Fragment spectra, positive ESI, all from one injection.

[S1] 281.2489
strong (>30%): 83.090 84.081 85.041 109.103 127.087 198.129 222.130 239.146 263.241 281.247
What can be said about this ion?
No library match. Formula: undetermined. It comes off at 171 s.

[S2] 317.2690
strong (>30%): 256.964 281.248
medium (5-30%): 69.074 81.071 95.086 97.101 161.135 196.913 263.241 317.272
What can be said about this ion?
Fragments: 281.248 C18H33O2+, 97.101 C7H13+, 95.086 C7H11+, 81.071 C6H9+. C18H37O4+; most likely C18H36O4 as [M+H]+. No structure assigned. It comes off at 171 s.

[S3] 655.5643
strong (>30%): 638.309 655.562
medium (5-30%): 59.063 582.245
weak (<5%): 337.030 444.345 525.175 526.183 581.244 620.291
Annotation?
Ion formula probably C38H75N2O6+. This ion alone may not settle the call. It comes off at 173 s.

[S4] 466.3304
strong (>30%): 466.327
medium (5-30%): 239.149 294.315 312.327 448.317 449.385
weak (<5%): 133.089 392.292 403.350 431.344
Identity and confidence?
Fragment formulas: 448.317 C23H47NO5P+, 392.292 C20H43NO4P+, 312.327 C20H42NO+, 294.315 C20H40N+. C23H49NO6P+; most likely C23H48NO6P as [M+H]+. No structure assigned. Likely class: Glycerophospholipids. It comes off at 175 s.
Possible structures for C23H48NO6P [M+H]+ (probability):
- CCCCCCCCC=CCCCCCCCCNCCOP(=O)(O)OCC(O)CO (in silico) 11%
- CCCCCCCCC=CCCCCCCCCC(CN)OP(=O)(O)OCC(O)CO 6%
- other 83%

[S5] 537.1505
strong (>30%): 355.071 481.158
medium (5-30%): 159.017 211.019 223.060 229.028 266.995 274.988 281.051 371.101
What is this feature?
Reads as siloxane background ion. A better scan would help confirm this. It comes off at 175 s.

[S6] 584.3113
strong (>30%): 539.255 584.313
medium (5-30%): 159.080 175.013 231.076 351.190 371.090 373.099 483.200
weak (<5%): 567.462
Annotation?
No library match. Formula: undetermined. Precursor loses C2H7N to 539.255. It comes off at 175 s.

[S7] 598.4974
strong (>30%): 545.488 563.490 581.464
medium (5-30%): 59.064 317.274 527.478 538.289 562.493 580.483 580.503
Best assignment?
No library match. Formula: undetermined. It comes off at 175 s.

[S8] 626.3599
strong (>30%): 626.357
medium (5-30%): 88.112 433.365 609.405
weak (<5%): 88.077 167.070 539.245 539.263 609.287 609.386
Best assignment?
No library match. Formula: undetermined. Small ions: 88.112 C5H14N+, 88.077 C4H10NO+. It comes off at 175 s.

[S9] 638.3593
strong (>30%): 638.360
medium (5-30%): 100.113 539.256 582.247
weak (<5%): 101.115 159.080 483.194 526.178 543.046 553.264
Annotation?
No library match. Formula: undetermined. Small ions: 100.113 C6H14N+. It comes off at 176 s.

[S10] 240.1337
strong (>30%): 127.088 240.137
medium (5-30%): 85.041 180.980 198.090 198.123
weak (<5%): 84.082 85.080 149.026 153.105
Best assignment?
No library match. Formula: undetermined. Precursor loses C2H2O to 198.123. Small ions: 127.088 C6H11N2O+. It comes off at 176 s.

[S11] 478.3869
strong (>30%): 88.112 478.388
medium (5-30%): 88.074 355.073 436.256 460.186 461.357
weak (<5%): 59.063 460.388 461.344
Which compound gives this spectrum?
Composition C29H52NO4+; not identified further. A better scan would help confirm this. It comes off at 176 s.

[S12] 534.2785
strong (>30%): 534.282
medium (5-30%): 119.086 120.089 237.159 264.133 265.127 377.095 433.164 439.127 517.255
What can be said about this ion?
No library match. Formula candidates: C31H40N3O3S+ (score 0.17, explains 70%); C27H40N3O8+ (score 0.10, explains 70%). Precursor loses NH3 to 517.255. Small ions: 119.086 C9H11+. It comes off at 177 s.

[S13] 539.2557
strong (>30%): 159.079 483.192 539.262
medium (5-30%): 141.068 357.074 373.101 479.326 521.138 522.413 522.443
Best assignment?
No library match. Formula: undetermined. Precursor loses C4H8 to 483.192. It comes off at 177 s.

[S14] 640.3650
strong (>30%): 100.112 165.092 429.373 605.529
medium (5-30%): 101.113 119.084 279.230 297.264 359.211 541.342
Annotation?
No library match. Formula: undetermined. Small ions: 165.092 C10H13O2+, 100.112 C6H14N+. It comes off at 178 s.

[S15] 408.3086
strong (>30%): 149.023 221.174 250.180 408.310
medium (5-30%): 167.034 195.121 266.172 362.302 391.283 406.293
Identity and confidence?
Ion formula probably C24H42NO4+. A better scan would help confirm this. It comes off at 179 s.

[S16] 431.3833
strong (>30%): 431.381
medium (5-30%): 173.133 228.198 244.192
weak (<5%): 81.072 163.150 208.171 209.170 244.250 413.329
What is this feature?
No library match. Formula: undetermined. Small ions: 173.133 C13H17+. It comes off at 179 s.

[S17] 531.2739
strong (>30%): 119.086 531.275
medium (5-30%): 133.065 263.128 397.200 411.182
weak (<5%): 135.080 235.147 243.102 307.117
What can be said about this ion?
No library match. Formula candidates: C33H39O6+ (score 0.25, explains 98%). Small ions: 119.086 C9H11+. It comes off at 180 s.

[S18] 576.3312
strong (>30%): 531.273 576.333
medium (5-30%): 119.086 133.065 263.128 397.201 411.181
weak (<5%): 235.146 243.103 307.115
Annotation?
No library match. Formula candidates: C28H51NO9P+ (score 0.31, explains 100%). Precursor loses C2H7N to 531.273. Small ions: 119.086 C9H11+. It comes off at 180 s.

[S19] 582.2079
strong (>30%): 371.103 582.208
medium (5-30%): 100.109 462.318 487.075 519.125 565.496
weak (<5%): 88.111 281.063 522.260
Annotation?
Reads as siloxane background ion. A better scan would help confirm this. It comes off at 180 s.

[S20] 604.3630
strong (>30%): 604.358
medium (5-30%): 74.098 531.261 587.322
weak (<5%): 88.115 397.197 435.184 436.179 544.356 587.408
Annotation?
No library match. Formula: undetermined. It comes off at 180 s.

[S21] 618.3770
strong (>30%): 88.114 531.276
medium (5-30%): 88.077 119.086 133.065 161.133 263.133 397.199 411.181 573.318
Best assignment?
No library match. Formula: undetermined. Precursor loses C2H7N to 573.318. Small ions: 161.133 C12H17+, 119.086 C9H11+. It comes off at 181 s.

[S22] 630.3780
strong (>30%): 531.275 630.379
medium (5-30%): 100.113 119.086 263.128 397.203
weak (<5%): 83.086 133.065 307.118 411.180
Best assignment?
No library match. Formula candidates: C32H57NO9P+ (score 0.20, explains 97%); C39H52NO6+ (score 0.16, explains 97%). Small ions: 119.086 C9H11+, 100.113 C6H14N+. It comes off at 181 s.

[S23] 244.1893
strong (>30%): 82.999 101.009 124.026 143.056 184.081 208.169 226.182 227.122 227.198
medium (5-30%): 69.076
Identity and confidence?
Composition C13H26NO3+; not identified further. A better scan would help confirm this. Much of the strong signal is not assigned to this ion. It comes off at 181 s.

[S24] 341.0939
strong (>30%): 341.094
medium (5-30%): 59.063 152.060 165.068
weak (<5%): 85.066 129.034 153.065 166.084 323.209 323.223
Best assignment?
C19H18O4P+; most likely C19H17O4P as [M+H]+. No structure assigned. It comes off at 182 s.

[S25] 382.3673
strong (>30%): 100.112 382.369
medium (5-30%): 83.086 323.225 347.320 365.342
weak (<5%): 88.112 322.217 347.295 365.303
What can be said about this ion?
Assigned ions: 365.342 C24H45O2+, 100.112 C6H14N+, 83.086 C6H11+. C24H48NO2+; most likely C24H47NO2 as [M+H]+. No structure assigned. It comes off at 182 s.
Possible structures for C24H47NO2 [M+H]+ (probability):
- N-(6-hydroxyhexyl)octadec-9-enamide, CCCCCCCCC=CCCCCCCCC(=O)NCCCCCCO 30%
- CCCCCCCCC=CCCCCCCCC(=O)OCCCCCCN (in silico) 8%
- other 62%

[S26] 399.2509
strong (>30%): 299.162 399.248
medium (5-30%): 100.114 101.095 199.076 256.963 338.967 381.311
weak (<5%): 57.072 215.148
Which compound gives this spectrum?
[M+H]+ of C18H39O7P, probably Tri(butoxyethyl)phosphate, CCCCOCCOP(=O)(OCCOCCCC)OCCOCCCC. It comes off at 182 s.

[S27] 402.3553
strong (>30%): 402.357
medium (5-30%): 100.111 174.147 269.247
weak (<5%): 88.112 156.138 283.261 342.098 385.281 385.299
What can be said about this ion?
Ion formula probably C23H48NO4+. A better scan would help confirm this. It comes off at 182 s.

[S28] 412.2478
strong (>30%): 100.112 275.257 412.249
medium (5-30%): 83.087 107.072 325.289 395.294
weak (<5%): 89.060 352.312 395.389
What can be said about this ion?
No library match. Formula candidates: C18H39NO7P+ (score 0.16, explains 51%). Small ions: 100.112 C6H14N+, 89.060 C4H9O2+. It comes off at 182 s.

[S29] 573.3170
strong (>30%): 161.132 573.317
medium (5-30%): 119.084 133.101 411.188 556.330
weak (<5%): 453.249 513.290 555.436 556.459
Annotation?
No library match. Formula: undetermined. Small ions: 161.132 C12H17+, 133.101 C10H13+. It comes off at 183 s.

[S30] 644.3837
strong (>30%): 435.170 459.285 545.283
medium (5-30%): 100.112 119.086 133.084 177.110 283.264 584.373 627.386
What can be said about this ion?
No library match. Formula: undetermined. Small ions: 119.086 C9H11+, 100.112 C6H14N+. It comes off at 183 s.

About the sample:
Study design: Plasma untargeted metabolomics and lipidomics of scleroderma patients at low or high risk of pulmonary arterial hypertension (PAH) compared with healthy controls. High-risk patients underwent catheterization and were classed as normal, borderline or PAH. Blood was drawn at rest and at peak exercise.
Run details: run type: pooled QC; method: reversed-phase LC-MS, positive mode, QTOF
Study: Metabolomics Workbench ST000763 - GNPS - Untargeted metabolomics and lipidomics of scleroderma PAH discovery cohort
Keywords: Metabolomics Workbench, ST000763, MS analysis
